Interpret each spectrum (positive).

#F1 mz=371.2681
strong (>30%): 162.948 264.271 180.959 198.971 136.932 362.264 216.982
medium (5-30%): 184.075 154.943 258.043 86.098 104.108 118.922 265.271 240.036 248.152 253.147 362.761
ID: Fragments with one fitting formula: 104.108 C5H14NO+, 86.098 C5H12N+. No formula scored well. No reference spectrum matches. Retention 7.1 min.

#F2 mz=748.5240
strong (>30%): 184.075 563.504 746.511 611.542 [C39H72NaO3+ loss of C2H4NO4P] 359.259 387.292 748.526 [C41H76NNaO7P+ precursor]
medium (5-30%): 164.009 [C2H8NNaO4P+] 339.291 146.982 [C2H5NaO4P+] 564.512 705.485 [C39H71NaO7P+ loss of C2H5N] 575.504 604.568 692.502 568.511 361.276 120.968 [C2H2O4P+]
ID: Tentative composition C41H76NNaO7P+. Class: Glycerophospholipids. Another ion of the same compound would help confirm this. Estimated probability 0.88. Retention 8.2 min.

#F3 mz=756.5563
strong (>30%): 184.074
medium (5-30%): 754.539 146.983 571.473 [C37H63O4+ loss of C5H16NO4P] 695.465 756.555 [C42H79NO8P+ precursor] 185.078 549.490 [C35H65O4+]
weak (<5%): 696.468 572.477 323.254 550.495 86.097
ID: Likely formula C42H78NO8P ([M+H]+, ion C42H79NO8P+). Class: Glycerophospholipids. Estimated probability 0.86. Retention 8.4 min.

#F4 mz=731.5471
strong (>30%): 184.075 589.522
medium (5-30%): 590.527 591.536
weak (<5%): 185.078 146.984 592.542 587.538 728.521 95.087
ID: Tentative composition C40H77NO8P+. Class: Glycerophospholipids. The selected precursor is its M+1 isotope peak. Estimated probability 0.88. Retention 7.5 min.

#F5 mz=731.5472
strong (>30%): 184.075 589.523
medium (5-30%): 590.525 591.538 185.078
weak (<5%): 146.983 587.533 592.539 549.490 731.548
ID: Ion formula C40H77NO8P+; adduct and structure open. Class: Glycerophospholipids. The selected precursor is its M+1 isotope peak. Estimated probability 0.92. Retention 7.5 min.

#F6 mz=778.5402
strong (>30%): 184.075 146.983 [C2H5NaO4P+] 595.473 778.539 [C42H78NNaO8P+ precursor] 719.466 [C39H69NaO8P+ loss of C3H9N]
medium (5-30%): 573.490 596.476 720.469 574.495 86.097 [C5H12N+] 387.291 597.480
weak (<5%): 721.472 164.993 575.501 439.224 185.079 465.240
ID: Tentative composition C42H78NNaO8P+. Class: Glycerophospholipids. Estimated probability 0.87. Retention 8.1 min.

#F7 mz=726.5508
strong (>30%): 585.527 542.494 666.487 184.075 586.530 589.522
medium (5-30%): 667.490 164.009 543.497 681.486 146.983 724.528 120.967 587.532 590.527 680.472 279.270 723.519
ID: Losses from the precursor: C2H8NO4P to 585.527. No formula scored well. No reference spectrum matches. Retention 7.8 min.

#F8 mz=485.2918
strong (>30%): 313.276 [C19H37O3+ loss of C3H9O6P] 310.314 314.280
medium (5-30%): 184.073 311.316 264.266 140.071 362.265 155.014 372.271 257.249 [C16H33O2+] 162.943 [C3O6P+] 98.984 [H4O4P+] 125.000 [C2H6O4P+] 142.941 401.162 198.967 [C3H4O8P+] 248.149
ID: Likely the lipid LPG 16:0 (C22H45O9P, [M+H]+). Estimated probability 0.76. Retention 6.8 min.

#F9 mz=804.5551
strong (>30%): 804.555 [C44H80NNaO8P+ precursor] 621.488 146.983 [C2H5NaO4P+] 184.074 745.482 [C41H71NaO8P+ loss of C3H9N] 622.491 746.484 [C40H70NNaO8P+ loss of C4H10]
medium (5-30%): 599.506 600.509 86.097 [C5H12N+] 747.484 623.496 465.242
weak (<5%): 284.000 185.078 164.993 147.985 601.517
ID: Tentatively the lipid PC 36:4 (C44H80NO8P, [M+Na]+). Estimated probability 0.52. Retention 8.6 min.

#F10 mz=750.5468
strong (>30%): 563.506 [C36H67O4+ loss of C7H10NO3P] 359.260 [C23H35O3+] 184.074 [C5H15NO4P+] 564.510 361.274 [C23H37O3+] 575.505 [C37H67O4+ loss of C6H10NO3P]
medium (5-30%): 611.544 [C41H71O3+ loss of C2H6NO4P] 387.293 [C25H39O3+] 392.294 748.526 613.558 [C41H73O3+ loss of C2H4NO4P] 307.303 [C21H39O+] 360.263 747.520 576.510 164.010 [C4H7NO4P+] 705.488 [C41H70O7P+ loss of C2H7N] 339.292 [C21H39O3+]
ID: Tentative composition C43H77NO7P+. Class: Glycerophospholipids. Estimated probability 0.76. Retention 7.8 min.

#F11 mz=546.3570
strong (>30%): 487.283 [C23H45NaO7P+ loss of C3H9N] 104.108 [C5H14NO+] 488.289
medium (5-30%): 146.983 184.074 341.307 [C21H41O3+] 546.355 [C26H54NNaO7P+ precursor] 342.311
weak (<5%): 264.273 [C18H34N+] 371.261 443.263 313.276 489.292 370.250 443.229 283.262 162.950 543.437
ID: Tentatively the lipid LPC 18:0 (C26H54NO7P, [M+Na]+). Estimated probability 0.54. Retention 7.3 min.

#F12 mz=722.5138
strong (>30%): 337.276 184.074
medium (5-30%): 681.487 164.009 [C2H8NNaO4P+] 339.292 542.494 390.279 585.527 [C37H70NaO3+ loss of C2H4NO4P] 666.487 338.279 279.268 120.966 682.490 722.513 [C39H74NNaO7P+ precursor] 679.472 [C37H69NaO7P+ loss of C2H5N] 95.086 [C7H11+] 561.526 441.241
ID: Likely formula C39H74NO7P ([M+Na]+, ion C39H74NNaO7P+). Estimated probability 0.76. Retention 8.2 min.

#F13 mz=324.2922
strong (>30%): 264.270 [C18H34N+ loss of C2H4O2]
medium (5-30%): 265.273 252.271 [C17H34N+ loss of C3H4O2] 113.017
weak (<5%): 121.104 96.084
ID: Tentatively the lipid Cer 20:1;O2 (C20H39NO3, [M+H-H2O]+). This scan alone may not settle the call. Estimated probability 0.69. Retention 7.1 min.

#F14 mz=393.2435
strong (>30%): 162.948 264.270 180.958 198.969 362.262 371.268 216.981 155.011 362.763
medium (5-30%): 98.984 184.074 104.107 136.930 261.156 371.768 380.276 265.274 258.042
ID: Fragments with one fitting formula: 104.107 C5H14NO+. Possible markers: 104.107 (choline). No formula scored well. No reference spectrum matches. Retention 7.1 min.

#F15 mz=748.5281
strong (>30%): 184.074 563.508 164.010 746.511 359.261 146.983 [C2H5NaO4P+] 748.527 [C41H76NNaO7P+ precursor] 611.542 [C39H72NaO3+ loss of C2H4NO4P] 339.292
medium (5-30%): 564.512 568.509 705.487 [C39H71NaO7P+ loss of C2H5N] 387.292 692.504 575.507 604.565 571.474 706.485 [C38H70NNaO7P+ loss of C3H6]
ID: Tentative composition C41H76NNaO7P+. Class: Glycerophospholipids. Another ion of the same compound would help confirm this. Estimated probability 0.89. Retention 8.3 min.

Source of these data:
Organism or sample type: Homo sapiens
Instrument: maXis
Time: time point 8
Material: saliva
Extract: methanol
Project: SEED - Saliva Metabolomics
Keywords: SEED, Saliva
MassIVE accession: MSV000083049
